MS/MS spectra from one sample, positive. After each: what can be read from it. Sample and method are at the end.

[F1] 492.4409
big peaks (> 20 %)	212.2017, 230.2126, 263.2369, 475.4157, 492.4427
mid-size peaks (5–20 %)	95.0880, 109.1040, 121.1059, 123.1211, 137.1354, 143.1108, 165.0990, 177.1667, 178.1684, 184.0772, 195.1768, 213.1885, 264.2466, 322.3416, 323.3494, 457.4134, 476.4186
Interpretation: Mass differences fit NH3 to 475.4157. Peaks explained: 475.4157 C31H55O3+, 263.2369 C18H31O+, 230.2126 C13H28NO2+, 212.2017 C13H26NO+. Best ion formula, uncertain: C31H58NO3+. Retention 8.7 min.

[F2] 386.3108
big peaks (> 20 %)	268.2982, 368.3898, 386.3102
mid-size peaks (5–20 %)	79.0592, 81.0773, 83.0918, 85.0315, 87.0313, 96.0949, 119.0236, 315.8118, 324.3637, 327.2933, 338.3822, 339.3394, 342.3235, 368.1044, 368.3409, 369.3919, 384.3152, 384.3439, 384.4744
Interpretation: Mass differences fit CO2 to 342.3235. Retention 8.7 min.

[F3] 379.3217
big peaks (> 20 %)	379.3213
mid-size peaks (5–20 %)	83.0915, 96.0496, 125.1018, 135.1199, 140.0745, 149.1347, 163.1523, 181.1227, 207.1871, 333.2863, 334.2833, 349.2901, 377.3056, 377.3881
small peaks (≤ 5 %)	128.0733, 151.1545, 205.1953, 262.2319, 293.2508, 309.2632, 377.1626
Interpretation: No confident match or formula. Retention 8.7 min.

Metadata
Sample origin: Homo sapiens
Mass spectrometer: impact
Preparation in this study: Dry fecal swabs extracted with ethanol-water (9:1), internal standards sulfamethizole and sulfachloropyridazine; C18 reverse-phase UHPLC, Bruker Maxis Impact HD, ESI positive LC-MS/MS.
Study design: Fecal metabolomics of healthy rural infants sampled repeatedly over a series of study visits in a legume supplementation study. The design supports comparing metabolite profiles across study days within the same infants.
Sample metadata: extract: ethanol-water (9:1); clinical group: healthy; material: feces; time: day 2; method: C18 reverse phase, ESI positive, Maxis Impact HD
Data set: Malawi Legume Study
